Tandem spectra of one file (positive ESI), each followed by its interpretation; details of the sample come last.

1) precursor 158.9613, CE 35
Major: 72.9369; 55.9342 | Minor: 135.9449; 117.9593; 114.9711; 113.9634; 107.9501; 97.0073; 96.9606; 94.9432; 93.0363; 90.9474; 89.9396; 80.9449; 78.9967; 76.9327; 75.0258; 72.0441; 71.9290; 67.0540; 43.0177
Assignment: Reads as inorganic or metal-containing ion. (p = 0.80). RT 6.6 min.

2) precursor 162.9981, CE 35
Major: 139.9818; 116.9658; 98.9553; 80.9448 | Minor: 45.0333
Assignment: Reads as inorganic or metal-containing ion. (p = 0.80). RT 6.6 min.

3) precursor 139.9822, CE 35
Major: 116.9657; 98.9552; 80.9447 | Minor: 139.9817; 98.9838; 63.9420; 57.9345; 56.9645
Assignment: Reads as inorganic or metal-containing ion. (p = 0.80). RT 6.6 min.

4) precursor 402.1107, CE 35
Major: 227.0823; 226.0790; 209.0716 [C10H10FN2O2+]; 208.0683; 127.0354; 70.0399 | Minor: 189.0655; 188.0622; 182.0610; 181.0574; 159.0287; 155.0496; 154.0463; 142.0215; 141.0182; 139.0353; 128.0388; 114.0267; 113.0233; 101.0232; 89.0596; 86.0317; 85.0284 [C4H5O2+]; 73.0284 [C3H5O2+]; 71.0432; 71.0370; 71.0127
Assignment: Likely formula C16H17F2N3O7 ([M+H]+, ion C16H18F2N3O7+). Likely class: Organooxygen compounds. This scan alone may not settle the call. (p = 0.90). RT 6.6 min.
Possible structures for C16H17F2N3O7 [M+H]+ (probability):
  O=C(O)C1OC(OC(Cn2cncn2)c2ccc(F)cc2F)C(O)C(O)C1O (in silico): 0.18
  none of these: 0.82

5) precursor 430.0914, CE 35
Major: 254.0589 [C10H12N3O3S+ (*N(c1cc(C)on1)S(=O)(=O)c1ccc(N)cc1)]; 156.0109 [C6H6NO2S+ (*S(=O)(=O)c1ccc(N)cc1)]; 108.0440 [C6H6NO+]; 99.0549 [C4H7N2O+]; 92.0491 [C6H6N+ (*c1ccc(N)cc1)] | Minor: 332.0424 [C12H14NO8S+ (C4H6N2O lost)]; 268.0810 [C12H14NO6+]; 257.0762; 190.0972; 188.0814 [C10H10N3O+]; 174.0215 [C6H8NO3S+]; 160.0864 [C9H10N3+]; 147.0786; 146.0709; 141.0655 [C6H9N2O2+]; 141.0178 [C6H5O4+]; 140.0159; 135.0674; 134.0595 [C8H8NO+]; 122.0596 [C7H8NO+]; 121.0518; 111.0549 [C5H7N2O+]; 110.0596; 106.0648 [C7H8N+]; 105.0570; 93.0570; 85.0281
Assignment: [M+H]+ of C16H19N3O9S, probably Cc1cc(N(C2OC(C(=O)O)C(O)C(O)C2O)S(=O)(=O)c2ccc(N)cc2)no1. Likely class: Organooxygen compounds. (p = 0.71). RT 6.6 min.
Possible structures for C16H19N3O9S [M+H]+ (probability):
  Cc1cc(N(C2OC(C(=O)O)C(O)C(O)C2O)S(=O)(=O)c2ccc(N)cc2)no1: 0.71
  Cc1cc(N(C(=O)C2OC(O)C(O)C(O)C2O)S(=O)(=O)c2ccc(N)cc2)no1: 0.04
  none of these: 0.25

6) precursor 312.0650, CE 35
Major: 120.0804 [C8H10N+] | Minor: 166.0858; 162.0863; 135.0630; 134.0596 [C8H8NO+]; 109.0474; 108.0441 [C6H6NO+]; 103.0539; 65.0383
Assignment: [M+H]+ of C12H13N3O5S; best candidate, uncertain: N4-acetyl-5-hydroxysulfamethoxazole*, CC(=O)Nc1ccc(S(=O)(=O)Nc2cc(CO)on2)cc1. Likely class: Benzene and substituted derivatives. This scan alone may not settle the call. (p = 0.57). RT 6.6 min.
Possible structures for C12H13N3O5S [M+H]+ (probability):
  N4-acetyl-5-hydroxysulfamethoxazole*, CC(=O)Nc1ccc(S(=O)(=O)Nc2cc(CO)on2)cc1: 0.57
  none of these: 0.43

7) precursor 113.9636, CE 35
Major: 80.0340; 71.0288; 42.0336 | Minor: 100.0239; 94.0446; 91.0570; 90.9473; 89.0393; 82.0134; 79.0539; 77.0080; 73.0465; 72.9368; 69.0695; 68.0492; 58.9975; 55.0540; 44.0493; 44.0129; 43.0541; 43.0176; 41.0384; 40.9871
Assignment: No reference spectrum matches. No confident formula. RT 6.6 min.

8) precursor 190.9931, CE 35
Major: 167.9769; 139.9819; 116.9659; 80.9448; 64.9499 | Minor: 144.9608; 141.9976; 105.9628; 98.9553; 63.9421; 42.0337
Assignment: Reads as inorganic or metal-containing ion. (p = 0.80). RT 6.7 min.

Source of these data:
Organism or sample type: Homo sapiens
Mass spectrometer: Thermo Orbitrap Fusion Lumos Tribrid
Treatment: CD19 CAR T cell therapy
Clinical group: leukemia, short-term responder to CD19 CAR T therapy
Time: day 28 after CAR T infusion
Material: bone marrow serum
Method: reversed-phase positive
This injection: sample source: Bone marrow serum
Data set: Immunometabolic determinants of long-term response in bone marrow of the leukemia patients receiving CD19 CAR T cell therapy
